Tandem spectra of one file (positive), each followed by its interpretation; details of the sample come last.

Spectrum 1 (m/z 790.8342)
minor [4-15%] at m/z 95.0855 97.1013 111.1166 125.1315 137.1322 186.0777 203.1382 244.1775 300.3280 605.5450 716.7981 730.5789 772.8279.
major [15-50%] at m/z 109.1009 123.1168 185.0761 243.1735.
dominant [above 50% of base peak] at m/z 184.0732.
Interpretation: Precursor loses H2O to 772.8279. By mass alone: 123.1168 C9H15+, 109.1009 C8H13+, 97.1013 C7H13+. Observed at 4304 s.

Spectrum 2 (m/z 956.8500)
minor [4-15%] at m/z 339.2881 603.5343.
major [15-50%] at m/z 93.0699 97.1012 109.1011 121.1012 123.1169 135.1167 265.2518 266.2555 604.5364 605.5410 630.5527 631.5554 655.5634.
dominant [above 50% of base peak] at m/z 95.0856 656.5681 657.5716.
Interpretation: Ion formula probably C61H112NO6+. What was isolated is the M+2 isotope of that ion. Confidence 0.63. Observed at 4305 s.

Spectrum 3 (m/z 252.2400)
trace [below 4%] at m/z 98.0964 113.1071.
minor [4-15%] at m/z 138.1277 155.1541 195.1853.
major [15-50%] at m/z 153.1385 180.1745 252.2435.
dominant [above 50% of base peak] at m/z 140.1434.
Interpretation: C15H30N3+; most likely C15H29N3 as [M+H]+. No structure assigned. Confidence 0.76. Observed at 4306 s.

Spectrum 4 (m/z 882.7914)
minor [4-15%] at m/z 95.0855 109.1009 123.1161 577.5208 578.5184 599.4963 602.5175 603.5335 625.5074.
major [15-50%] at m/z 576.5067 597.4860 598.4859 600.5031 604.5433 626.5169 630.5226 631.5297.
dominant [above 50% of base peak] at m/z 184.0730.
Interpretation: By mass alone: 123.1161 C9H15+, 109.1009 C8H13+, 95.0855 C7H11+. Observed at 4307 s.

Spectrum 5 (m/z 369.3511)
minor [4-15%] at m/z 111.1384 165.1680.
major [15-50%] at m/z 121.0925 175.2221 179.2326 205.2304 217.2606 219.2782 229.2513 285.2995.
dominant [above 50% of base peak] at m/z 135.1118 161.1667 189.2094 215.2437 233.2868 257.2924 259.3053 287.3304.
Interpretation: The ion is C27H45+. A better scan would help confirm this. Much of the strong signal is not assigned to this ion. Observed at 4309 s.

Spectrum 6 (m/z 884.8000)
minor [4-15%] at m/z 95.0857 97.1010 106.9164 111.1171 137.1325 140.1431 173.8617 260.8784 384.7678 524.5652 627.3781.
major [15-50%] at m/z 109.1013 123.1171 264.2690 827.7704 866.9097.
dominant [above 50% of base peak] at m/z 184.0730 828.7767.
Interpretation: By mass alone: 123.1171 C9H15+, 109.1013 C8H13+, 95.0857 C7H11+. Observed at 4310 s.

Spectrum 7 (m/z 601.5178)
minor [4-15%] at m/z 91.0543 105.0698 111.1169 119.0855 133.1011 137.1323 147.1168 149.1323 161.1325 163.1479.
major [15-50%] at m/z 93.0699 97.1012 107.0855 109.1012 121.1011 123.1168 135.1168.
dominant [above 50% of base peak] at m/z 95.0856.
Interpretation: Fragment formulas: 121.1011 C9H13+, 109.1012 C8H13+, 95.0856 C7H11+, 93.0699 C7H9+. C39H69O4+; most likely C39H70O5 as [M+H-H2O]+. No structure assigned. Confidence 0.83. Observed at 4313 s.

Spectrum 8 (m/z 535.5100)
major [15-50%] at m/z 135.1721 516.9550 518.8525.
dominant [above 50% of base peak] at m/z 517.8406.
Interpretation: Likely inorganic or metal-containing ion. Confidence 0.65. Observed at 4316 s.

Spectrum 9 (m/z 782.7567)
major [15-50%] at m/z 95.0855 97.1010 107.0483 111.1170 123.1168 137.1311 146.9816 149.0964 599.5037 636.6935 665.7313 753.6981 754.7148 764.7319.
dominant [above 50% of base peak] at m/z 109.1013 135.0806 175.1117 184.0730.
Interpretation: By mass alone: 123.1168 C9H15+, 109.1013 C8H13+, 95.0855 C7H11+. Observed at 4318 s.

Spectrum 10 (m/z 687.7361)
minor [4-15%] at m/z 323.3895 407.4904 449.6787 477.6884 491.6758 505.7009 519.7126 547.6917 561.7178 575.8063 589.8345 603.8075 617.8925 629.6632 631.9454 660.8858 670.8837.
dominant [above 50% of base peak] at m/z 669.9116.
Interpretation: Likely inorganic or metal-containing ion. Confidence 0.65. Observed at 4319 s.

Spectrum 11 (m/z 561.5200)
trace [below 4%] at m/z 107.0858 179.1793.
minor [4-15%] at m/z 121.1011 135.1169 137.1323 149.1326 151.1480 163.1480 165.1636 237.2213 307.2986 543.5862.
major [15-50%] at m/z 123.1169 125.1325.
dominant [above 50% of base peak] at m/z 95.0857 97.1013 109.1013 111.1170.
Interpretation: Candidate ion formulas, none certain: C32H69N2O5+ 0.28; C37H69O3+ 0.23. By mass alone: 111.1170 C8H15+, 97.1013 C7H13+, 95.0857 C7H11+. Observed at 4322 s.

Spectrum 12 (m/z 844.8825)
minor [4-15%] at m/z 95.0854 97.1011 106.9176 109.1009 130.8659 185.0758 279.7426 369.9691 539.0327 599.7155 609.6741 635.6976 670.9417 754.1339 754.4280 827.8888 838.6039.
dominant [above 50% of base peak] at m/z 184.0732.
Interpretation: By mass alone: 109.1009 C8H13+, 97.1011 C7H13+, 95.0854 C7H11+. Observed at 4322 s.

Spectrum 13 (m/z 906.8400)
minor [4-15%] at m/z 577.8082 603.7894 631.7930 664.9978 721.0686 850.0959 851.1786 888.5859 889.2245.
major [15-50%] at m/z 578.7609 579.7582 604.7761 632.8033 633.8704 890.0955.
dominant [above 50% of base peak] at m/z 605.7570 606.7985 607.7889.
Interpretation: Ion formula probably C57H112NO6+. A better scan would help confirm this. Observed at 4323 s.

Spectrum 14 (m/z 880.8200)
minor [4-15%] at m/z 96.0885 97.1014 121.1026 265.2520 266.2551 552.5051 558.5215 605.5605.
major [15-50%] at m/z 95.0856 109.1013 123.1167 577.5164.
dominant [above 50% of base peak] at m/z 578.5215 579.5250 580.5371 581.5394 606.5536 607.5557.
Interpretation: By mass alone: 123.1167 C9H15+, 109.1013 C8H13+, 95.0856 C7H11+. Observed at 4325 s.

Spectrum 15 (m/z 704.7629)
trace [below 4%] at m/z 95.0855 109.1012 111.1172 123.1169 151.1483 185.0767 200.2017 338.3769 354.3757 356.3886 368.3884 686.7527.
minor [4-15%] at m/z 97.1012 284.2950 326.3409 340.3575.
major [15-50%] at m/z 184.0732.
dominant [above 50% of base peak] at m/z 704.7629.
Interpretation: By mass alone: 123.1169 C9H15+, 97.1012 C7H13+, 95.0855 C7H11+. Observed at 4326 s.

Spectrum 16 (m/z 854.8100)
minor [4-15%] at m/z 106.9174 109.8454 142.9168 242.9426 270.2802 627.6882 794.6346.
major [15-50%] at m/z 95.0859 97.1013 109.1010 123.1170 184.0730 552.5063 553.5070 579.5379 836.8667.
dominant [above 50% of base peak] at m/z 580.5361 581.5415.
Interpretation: By mass alone: 109.1010 C8H13+, 97.1013 C7H13+, 95.0859 C7H11+. Observed at 4328 s.

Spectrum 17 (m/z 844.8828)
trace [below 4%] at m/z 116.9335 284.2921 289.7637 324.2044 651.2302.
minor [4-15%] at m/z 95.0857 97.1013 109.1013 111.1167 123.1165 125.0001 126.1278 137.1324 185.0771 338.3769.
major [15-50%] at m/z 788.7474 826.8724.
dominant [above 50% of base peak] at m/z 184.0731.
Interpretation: Precursor loses H2O to 826.8724. By mass alone: 123.1165 C9H15+, 109.1013 C8H13+, 95.0857 C7H11+. Observed at 4335 s.

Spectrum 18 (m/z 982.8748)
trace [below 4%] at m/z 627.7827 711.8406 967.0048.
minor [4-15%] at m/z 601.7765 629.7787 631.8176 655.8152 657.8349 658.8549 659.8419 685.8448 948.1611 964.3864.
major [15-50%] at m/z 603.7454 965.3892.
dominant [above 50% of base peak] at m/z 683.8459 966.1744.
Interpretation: Ion formula probably C63H116NO6+. Much of the strong signal is not assigned to this ion. Observed at 4340 s.

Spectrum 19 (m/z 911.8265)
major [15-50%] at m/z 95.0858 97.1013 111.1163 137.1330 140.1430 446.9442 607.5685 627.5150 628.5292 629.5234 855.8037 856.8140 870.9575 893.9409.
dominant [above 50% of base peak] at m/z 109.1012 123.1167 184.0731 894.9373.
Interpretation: By mass alone: 123.1167 C9H15+, 109.1012 C8H13+, 95.0858 C7H11+. Observed at 4341 s.

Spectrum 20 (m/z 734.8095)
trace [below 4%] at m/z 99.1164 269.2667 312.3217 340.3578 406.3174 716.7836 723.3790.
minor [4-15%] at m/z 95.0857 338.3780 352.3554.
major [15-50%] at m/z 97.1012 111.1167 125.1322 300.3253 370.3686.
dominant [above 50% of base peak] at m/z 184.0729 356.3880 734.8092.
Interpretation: By mass alone: 125.1322 C9H17+, 111.1167 C8H15+, 97.1012 C7H13+. Observed at 4344 s.

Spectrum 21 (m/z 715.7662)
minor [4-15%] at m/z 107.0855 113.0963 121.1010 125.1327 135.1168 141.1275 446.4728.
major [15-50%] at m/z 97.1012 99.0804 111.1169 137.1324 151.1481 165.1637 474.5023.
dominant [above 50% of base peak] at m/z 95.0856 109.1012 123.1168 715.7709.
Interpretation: Candidate ion formulas, none certain: C50H99O+ 0.34. By mass alone: 123.1168 C9H15+, 109.1012 C8H13+, 95.0856 C7H11+. Observed at 4345 s.

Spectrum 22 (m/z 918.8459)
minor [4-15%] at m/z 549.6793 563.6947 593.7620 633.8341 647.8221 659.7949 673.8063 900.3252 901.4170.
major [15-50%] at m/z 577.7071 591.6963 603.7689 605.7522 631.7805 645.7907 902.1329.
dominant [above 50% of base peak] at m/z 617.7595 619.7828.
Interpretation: Ion formula probably C58H112NO6+. Observed at 4348 s.

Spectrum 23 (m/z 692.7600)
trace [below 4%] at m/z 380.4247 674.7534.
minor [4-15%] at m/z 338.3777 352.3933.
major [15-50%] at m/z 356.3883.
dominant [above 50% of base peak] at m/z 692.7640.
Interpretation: Candidate ion formulas, none certain: C47H98NO+ 0.84. Precursor loses H2O to 674.7534. Observed at 4352 s.

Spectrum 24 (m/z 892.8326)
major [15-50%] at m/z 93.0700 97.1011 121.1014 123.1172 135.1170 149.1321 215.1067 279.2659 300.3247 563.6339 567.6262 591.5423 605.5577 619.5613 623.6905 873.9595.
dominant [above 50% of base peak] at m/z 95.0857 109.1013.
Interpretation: Fragment formulas: 135.1170 C10H15+, 123.1172 C9H15+, 121.1014 C9H13+, 109.1013 C8H13+, 97.1011 C7H13+, 95.0857 C7H11+. Ion formula probably C56H110NO6+. Observed at 4352 s.

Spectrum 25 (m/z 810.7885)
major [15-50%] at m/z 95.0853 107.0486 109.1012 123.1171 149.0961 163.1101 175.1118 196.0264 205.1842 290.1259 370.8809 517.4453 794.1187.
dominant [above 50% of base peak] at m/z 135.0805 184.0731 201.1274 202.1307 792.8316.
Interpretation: By mass alone: 123.1171 C9H15+, 109.1012 C8H13+, 95.0853 C7H11+. Observed at 4358 s.

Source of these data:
Sample origin: Homo sapiens
Instrument: LTQ Orbitrap Velos
This injection: time: 24 h; treatment: icMERS-CoV infection; method: lipidomics LC-MS/MS positive mode, HSS T3 column, LTQ Orbitrap Velos; material: primary human airway epithelial cells
Study: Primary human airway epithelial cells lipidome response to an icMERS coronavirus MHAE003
